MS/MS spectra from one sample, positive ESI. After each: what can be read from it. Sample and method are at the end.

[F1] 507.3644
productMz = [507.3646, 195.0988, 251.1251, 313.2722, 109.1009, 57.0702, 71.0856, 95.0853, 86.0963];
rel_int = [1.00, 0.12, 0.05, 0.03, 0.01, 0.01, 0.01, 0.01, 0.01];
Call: Tentative composition C28H52NaO6+. RT = 8.9 min.
Fragment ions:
  57.0702 C4H9+
  71.0856 C5H11+
  95.0853 C7H11+
  109.1009 C8H13+
  195.0988 C9H16NaO3+
  251.1251 C12H20NaO4+
  313.2722 C19H37O3+
  507.3646 precursor

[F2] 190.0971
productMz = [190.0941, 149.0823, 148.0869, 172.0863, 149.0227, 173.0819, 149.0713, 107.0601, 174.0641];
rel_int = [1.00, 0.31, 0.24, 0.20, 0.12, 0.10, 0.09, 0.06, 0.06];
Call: Neutral losses: H2O to 172.0863, C2H2O to 148.0869. Small ions: 172.0863 C10H10N3+, 148.0869 C8H10N3+, 107.0601 C6H7N2+. RT = 8.9 min

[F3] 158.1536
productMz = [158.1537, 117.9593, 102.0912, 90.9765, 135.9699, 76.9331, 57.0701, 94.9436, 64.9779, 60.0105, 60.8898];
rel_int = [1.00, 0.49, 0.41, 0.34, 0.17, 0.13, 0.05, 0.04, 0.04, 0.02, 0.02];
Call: C9H20NO+; most likely C9H19NO as [M+H]+. No structure assigned. RT = 8.9 min

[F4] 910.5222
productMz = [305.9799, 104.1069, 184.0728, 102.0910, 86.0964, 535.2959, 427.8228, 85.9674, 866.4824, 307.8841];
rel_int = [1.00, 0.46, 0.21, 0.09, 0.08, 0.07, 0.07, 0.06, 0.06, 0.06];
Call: Small ions: 104.1069 C5H14NO+, 102.0910 C5H12NO+, 86.0964 C5H12N+. RT = 8.9 min

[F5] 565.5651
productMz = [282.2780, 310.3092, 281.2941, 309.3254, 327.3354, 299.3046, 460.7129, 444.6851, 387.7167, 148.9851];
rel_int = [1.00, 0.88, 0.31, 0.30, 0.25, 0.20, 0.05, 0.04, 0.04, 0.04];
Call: Likely N-[2-(hexadecanoylamino)ethyl]octadecanamide, CCCCCCCCCCCCCCCCCC(=O)NCCNC(=O)CCCCCCCCCCCCCCC or a close isomer (C36H72N2O2, [M+H]+). (p = 0.73). RT = 9.0 min.
Possible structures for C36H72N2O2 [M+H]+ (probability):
  0.73 N-[2-(hexadecanoylamino)ethyl]octadecanamide, CCCCCCCCCCCCCCCCCC(=O)NCCNC(=O)CCCCCCCCCCCCCCC
  0.27 not listed
Fragment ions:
  281.2941 C18H37N2+
  282.2780 C18H36NO+
  299.3046 C18H39N2O+
  309.3254 C20H41N2+
  310.3092 C20H40NO+
  327.3354 C20H43N2O+

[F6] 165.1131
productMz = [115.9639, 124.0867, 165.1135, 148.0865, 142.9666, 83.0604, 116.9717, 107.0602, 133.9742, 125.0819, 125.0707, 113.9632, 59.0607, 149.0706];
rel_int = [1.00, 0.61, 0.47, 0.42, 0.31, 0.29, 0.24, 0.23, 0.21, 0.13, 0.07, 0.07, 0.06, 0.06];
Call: Tentative composition C8H13N4+. RT = 9.0 min

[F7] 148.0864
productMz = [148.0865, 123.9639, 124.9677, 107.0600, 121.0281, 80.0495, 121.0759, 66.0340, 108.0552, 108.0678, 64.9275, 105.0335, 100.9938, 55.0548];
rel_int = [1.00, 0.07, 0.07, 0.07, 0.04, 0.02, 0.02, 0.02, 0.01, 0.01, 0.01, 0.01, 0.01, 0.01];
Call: Tentative composition C8H10N3+. RT = 9.0 min

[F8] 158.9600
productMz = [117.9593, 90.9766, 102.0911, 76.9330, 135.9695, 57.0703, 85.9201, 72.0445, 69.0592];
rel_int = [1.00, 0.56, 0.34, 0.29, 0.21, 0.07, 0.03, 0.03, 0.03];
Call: Reads as inorganic or metal-containing ion. (p = 0.80). RT = 9.0 min

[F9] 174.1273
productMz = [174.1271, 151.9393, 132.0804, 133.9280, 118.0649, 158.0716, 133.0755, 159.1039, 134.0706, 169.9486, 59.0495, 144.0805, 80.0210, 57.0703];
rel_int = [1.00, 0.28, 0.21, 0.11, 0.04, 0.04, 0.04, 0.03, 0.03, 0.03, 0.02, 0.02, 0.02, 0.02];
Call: Ion formula C12H16N+; adduct and structure open. RT = 9.0 min

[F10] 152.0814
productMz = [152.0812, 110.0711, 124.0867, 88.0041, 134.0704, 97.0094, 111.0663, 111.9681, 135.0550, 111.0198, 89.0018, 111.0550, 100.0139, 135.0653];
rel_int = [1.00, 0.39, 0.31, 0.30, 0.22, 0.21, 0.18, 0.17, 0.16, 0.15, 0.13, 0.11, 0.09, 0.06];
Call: Tentative composition C7H10N3O+. RT = 9.1 min

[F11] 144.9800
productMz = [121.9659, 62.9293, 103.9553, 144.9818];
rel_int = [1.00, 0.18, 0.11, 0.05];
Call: Reads as inorganic or metal-containing ion. A better scan would help confirm this. (p = 0.74). RT = 9.1 min

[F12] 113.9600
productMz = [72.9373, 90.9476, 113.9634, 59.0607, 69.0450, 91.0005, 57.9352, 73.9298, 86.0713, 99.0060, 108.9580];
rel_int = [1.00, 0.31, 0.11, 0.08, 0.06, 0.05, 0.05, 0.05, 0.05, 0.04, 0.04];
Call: Reads as inorganic or metal-containing ion. (p = 0.80). RT = 9.1 min

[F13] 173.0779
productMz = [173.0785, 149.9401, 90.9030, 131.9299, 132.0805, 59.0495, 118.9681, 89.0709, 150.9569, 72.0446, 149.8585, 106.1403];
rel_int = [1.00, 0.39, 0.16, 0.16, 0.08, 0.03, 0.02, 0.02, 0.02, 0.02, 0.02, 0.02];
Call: Reads as inorganic or metal-containing ion. (p = 0.80). RT = 9.1 min

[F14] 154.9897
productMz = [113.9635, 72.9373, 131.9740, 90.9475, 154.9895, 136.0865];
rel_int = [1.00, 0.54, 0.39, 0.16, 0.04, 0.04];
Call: Reads as inorganic or metal-containing ion. (p = 0.80). RT = 9.1 min

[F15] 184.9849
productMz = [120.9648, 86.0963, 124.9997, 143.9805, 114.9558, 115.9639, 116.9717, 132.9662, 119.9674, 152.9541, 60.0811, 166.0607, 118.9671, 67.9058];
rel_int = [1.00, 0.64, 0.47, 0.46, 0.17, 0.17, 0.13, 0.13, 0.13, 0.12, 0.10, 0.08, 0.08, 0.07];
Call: Reads as inorganic or metal-containing ion. (p = 0.80). RT = 9.1 min

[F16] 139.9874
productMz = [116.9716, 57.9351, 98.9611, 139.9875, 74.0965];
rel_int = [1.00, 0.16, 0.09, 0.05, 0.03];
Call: Reads as nickel adduct ion (NiC4H6N2+). (p = 0.60). RT = 9.1 min

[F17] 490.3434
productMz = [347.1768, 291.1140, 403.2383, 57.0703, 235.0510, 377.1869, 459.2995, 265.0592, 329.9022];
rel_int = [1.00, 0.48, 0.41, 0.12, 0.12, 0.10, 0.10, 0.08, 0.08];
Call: Tentative composition C29H49NO3P+. This ion alone may not settle the call. (p = 0.57). RT = 9.1 min.
Fragment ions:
  57.0703 C4H9+
  235.0510 C12H12O3P+
  291.1140 C16H20O3P+
  347.1768 C20H28O3P+
  403.2383 C24H36O3P+ (loss of C5H13N)

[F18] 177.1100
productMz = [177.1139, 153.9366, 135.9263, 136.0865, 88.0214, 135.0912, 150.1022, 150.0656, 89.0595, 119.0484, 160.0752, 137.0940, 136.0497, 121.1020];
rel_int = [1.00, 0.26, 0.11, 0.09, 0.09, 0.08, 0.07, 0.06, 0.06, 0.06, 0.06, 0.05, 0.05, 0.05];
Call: Small ions: 89.0595 C4H9O2+. RT = 9.2 min

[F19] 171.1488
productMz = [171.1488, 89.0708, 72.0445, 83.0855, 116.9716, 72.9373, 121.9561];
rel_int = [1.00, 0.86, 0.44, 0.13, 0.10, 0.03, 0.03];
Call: [M+H]+ of C9H18N2O; best candidate, uncertain: 3-Cyclohexyl-1,1-dimethylurea, CN(C)C(=O)NC1CCCCC1. (p = 0.58). RT = 9.2 min.
Possible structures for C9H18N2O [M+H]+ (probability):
  0.58 3-Cyclohexyl-1,1-dimethylurea, CN(C)C(=O)NC1CCCCC1
  0.42 not listed
Fragment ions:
  72.0445 C3H6NO+ (loss of C6H13N)
  83.0855 C6H11+ (loss of C3H8N2O)
  89.0708 C3H9N2O+ (loss of C6H10)
  171.1488 precursor

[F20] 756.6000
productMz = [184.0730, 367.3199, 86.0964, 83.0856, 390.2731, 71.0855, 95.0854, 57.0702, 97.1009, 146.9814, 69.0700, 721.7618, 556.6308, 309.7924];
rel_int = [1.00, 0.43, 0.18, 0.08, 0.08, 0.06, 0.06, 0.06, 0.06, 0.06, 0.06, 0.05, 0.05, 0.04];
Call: Small ions: 97.1009 C7H13+, 95.0854 C7H11+, 86.0964 C5H12N+, 83.0856 C6H11+, 71.0855 C5H11+, 69.0700 C5H9+, 57.0702 C4H9+. RT = 9.2 min

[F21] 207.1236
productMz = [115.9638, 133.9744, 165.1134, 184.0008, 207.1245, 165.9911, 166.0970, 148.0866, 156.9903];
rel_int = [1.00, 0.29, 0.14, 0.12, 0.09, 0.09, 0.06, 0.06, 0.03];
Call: Ion formula C10H15N4O+; adduct and structure open. A better scan would help confirm this. Some main peaks are unassigned, so the spectrum may be mixed. RT = 9.2 min

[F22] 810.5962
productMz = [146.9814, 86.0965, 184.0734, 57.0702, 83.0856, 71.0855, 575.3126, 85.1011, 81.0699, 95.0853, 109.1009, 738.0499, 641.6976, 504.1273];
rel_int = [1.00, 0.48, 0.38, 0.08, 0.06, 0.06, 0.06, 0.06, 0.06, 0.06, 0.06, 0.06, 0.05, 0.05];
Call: Tentative composition C46H85NO8P+. A better scan would help confirm this. Some main peaks are unassigned, so the spectrum may be mixed. RT = 9.2 min

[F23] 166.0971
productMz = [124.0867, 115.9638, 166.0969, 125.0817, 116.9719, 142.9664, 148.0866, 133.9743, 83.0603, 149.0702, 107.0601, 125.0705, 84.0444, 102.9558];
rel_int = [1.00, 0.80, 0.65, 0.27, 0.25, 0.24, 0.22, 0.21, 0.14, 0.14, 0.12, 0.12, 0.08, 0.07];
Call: Tentative composition C8H12N3O+. RT = 9.2 min

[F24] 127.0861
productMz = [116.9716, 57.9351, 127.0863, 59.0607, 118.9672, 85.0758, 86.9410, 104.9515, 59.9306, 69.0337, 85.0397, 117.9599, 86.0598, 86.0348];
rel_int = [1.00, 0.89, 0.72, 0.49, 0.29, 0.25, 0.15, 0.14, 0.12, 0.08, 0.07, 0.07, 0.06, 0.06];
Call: C6H11N2O+; most likely C6H10N2O as [M+H]+. No structure assigned. RT = 9.2 min

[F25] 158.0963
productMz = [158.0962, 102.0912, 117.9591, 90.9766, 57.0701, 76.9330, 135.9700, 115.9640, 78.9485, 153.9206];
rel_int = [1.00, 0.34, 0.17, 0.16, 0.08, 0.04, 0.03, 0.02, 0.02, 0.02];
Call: Reads as inorganic or metal-containing ion. A better scan would help confirm this. (p = 0.78). RT = 9.2 min

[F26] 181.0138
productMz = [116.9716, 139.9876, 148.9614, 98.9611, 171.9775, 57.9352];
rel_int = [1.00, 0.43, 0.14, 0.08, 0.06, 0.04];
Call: Reads as inorganic or metal-containing ion. (p = 0.80). RT = 9.3 min

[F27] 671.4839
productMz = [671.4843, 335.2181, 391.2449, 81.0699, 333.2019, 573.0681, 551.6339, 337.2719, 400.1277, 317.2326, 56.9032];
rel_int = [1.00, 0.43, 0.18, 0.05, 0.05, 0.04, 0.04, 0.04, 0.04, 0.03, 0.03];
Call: Formula candidates: C39H68NaO7+, score 0.34; C36H67N2O9+, score 0.08. Small ions: 81.0699 C6H9+. RT = 9.3 min

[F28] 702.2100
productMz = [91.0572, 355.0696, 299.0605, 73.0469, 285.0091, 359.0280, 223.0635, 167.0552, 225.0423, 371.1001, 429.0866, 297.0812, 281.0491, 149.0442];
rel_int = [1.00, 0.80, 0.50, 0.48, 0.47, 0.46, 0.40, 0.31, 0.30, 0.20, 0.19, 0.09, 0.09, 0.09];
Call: Reads as siloxane background ion. (p = 0.95). RT = 9.3 min

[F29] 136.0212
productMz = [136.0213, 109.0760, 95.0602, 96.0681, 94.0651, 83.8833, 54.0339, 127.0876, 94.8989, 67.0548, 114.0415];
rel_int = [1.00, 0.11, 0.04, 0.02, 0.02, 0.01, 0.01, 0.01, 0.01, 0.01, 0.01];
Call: Not annotated. RT = 9.3 min

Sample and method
Species: Mus musculus
Instrument: Q Exactive
Preparation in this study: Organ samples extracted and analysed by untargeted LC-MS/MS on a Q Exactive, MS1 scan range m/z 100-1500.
Sex: female
Material: thymus
Data set: ABX 3D Mouse Plates 22-28
